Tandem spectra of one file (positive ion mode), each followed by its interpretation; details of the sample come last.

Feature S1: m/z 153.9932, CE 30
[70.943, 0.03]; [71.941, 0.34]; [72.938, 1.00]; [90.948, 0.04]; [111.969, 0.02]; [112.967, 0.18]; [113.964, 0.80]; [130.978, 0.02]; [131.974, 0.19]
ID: Likely inorganic or metal-containing ion. Eluted at 15.8 min.

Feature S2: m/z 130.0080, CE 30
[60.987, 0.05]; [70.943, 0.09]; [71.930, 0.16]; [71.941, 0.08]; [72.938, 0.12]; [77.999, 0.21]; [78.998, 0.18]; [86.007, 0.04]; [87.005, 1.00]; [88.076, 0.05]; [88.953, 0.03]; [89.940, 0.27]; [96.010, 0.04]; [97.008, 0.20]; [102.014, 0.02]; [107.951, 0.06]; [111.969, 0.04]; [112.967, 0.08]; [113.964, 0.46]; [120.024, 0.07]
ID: Likely inorganic or metal-containing ion. This scan alone may not settle the call. Eluted at 15.8 min.

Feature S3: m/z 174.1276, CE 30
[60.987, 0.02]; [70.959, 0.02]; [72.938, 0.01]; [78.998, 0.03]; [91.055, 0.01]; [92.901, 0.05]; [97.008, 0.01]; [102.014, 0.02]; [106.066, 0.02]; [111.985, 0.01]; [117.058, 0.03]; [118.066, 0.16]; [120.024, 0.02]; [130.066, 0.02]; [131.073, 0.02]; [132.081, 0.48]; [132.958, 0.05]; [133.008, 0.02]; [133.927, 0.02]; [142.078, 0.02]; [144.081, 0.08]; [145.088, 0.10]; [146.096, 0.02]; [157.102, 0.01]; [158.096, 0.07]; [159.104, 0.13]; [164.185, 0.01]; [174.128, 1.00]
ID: Likely 2,2,4-Trimethyl-1,2-dihydroquinoline, CC1=CC(C)(C)Nc2ccccc21 (C12H15N, [M+H]+). Likely class: Quinolines and derivatives. Eluted at 15.8 min.
Possible structures for C12H15N [M+H]+ (probability): 2,2,4-Trimethyl-1,2-dihydroquinoline, CC1=CC(C)(C)Nc2ccccc21: 86%; other: 14%
Fragment ions: 174.128 = precursor; 159.104 = C11H13N+•; 158.096 = C11H12N+; 145.088 = C10H11N+•; 144.081 = C10H10N+; 132.081 = C9H10N+; 118.066 = C8H8N+; 106.066 = C7H8N+

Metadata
Organism or sample type: Homo sapiens
MS platform: Thermo Q Exactive Orbitrap
Material: cultured cells
Method: positive mode, reversed phase
Time: 24 h
Treatment: normoxia (control)
Strain: T24 bladder cancer cell line
This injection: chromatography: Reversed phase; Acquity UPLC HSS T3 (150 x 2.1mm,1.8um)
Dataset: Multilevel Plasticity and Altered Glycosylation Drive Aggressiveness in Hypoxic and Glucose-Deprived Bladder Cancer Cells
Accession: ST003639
